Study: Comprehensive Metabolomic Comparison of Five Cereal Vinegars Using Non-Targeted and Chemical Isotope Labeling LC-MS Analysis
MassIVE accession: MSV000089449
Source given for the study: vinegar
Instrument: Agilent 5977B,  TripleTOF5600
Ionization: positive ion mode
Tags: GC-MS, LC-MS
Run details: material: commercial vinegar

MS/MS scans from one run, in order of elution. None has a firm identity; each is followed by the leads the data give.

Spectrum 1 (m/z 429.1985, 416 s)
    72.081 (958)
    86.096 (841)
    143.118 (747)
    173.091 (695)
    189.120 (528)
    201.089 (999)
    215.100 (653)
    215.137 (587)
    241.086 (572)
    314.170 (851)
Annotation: Fragments with one fitting formula: 86.096 C5H12N+, 72.081 C4H10N+. Commonly read as 86.096 (leucine or isoleucine immonium), though other structures fit.

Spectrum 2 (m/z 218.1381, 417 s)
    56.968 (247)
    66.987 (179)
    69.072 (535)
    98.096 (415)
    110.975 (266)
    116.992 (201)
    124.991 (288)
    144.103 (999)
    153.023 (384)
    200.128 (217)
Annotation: Composition C10H20NO4+; not identified further. Some main peaks are unassigned, so the spectrum may be mixed.

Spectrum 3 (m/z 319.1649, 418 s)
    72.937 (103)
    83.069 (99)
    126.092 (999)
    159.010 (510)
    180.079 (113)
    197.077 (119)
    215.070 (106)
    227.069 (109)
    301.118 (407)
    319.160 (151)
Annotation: Best ion formula, uncertain: C17H23N2O4+.

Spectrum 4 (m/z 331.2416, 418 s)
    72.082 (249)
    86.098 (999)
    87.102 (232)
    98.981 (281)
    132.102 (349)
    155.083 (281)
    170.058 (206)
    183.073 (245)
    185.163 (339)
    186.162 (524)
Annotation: Not annotated.

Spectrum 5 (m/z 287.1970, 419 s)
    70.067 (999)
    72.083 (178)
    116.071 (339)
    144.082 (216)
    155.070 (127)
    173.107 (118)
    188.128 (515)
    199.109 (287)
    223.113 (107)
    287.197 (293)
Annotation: Fragments with one fitting formula: 116.071 C5H10NO2+.

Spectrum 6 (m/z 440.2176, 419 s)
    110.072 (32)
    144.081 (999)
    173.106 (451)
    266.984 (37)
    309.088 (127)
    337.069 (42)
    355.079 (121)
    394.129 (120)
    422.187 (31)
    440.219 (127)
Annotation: Fragments with one fitting formula: 144.081 C10H10N+. Tentative formulas, best first: C24H30N3O5+ (69% of fragment height).

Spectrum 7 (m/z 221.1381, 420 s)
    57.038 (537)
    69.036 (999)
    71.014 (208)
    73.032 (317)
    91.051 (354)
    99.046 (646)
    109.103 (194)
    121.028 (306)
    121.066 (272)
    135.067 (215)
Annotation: Best ion formula, uncertain: C10H21O5+. Some main peaks are unassigned, so the spectrum may be mixed.

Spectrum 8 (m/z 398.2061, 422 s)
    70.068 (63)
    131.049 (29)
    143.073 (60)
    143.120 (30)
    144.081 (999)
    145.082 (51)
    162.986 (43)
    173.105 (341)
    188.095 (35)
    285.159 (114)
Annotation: Best ion formula, uncertain: C22H28N3O4+.
Peak formulas, by exact mass: 285.159: C17H21N2O2+ (C5H7NO2 lost); 144.081: C10H10N+

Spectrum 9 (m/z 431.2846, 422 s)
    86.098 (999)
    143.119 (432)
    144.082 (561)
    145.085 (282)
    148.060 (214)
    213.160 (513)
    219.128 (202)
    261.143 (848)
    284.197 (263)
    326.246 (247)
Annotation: Fragments with one fitting formula: 144.082 C10H10N+, 86.098 C5H12N+. Commonly read as 86.098 (leucine or isoleucine immonium), though other structures fit.

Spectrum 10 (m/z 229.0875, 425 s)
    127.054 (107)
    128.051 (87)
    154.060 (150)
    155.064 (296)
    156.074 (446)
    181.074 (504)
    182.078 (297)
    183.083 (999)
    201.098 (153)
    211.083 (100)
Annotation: Composition C14H13O3+; not identified further. This scan alone may not settle the call. Some main peaks are unassigned, so the spectrum may be mixed.

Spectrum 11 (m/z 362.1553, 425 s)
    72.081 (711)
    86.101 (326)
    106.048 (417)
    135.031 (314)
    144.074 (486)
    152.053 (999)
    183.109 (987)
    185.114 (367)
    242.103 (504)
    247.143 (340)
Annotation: Best ion formula, uncertain: C15H26N3O5S+. What was isolated is the M+2 isotope of that ion.

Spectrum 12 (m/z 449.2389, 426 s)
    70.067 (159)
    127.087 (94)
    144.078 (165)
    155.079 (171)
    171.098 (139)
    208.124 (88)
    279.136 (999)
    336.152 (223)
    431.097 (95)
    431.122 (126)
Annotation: Best ion formula, uncertain: C22H33N4O6+.
Peak formulas, by exact mass: 279.136: C14H19N2O4+ (C8H14N2O2 lost); 127.087: C6H11N2O+

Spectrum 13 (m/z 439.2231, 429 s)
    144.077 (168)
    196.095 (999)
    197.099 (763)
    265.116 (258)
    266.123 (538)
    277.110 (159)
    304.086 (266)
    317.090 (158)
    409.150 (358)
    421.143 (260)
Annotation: Fragments with one fitting formula: 144.077 C5H10N3O2+.

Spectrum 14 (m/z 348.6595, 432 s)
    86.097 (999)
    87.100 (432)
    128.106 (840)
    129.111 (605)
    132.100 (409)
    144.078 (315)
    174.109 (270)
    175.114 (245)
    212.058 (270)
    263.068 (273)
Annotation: Fragments with one fitting formula: 86.097 C5H12N+. Commonly read as 86.097 (leucine or isoleucine immonium), though other structures fit.

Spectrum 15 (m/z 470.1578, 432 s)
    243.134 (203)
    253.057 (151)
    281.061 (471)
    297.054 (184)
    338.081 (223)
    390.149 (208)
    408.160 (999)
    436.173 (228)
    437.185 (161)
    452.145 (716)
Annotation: Losses from the precursor: H2S to 436.173. Tentative formulas, best first: C20H25FN3O9+ (80% of fragment height).
